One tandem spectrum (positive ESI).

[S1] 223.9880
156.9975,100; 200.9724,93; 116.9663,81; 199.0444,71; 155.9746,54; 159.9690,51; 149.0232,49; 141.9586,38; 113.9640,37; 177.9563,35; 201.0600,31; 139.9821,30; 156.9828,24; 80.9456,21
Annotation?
Likely inorganic or metal-containing ion. A better scan would help confirm this. Confidence 0.78. Retention time: 0.5 min.

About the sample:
Sample metadata: run type: pooled QC
Dataset: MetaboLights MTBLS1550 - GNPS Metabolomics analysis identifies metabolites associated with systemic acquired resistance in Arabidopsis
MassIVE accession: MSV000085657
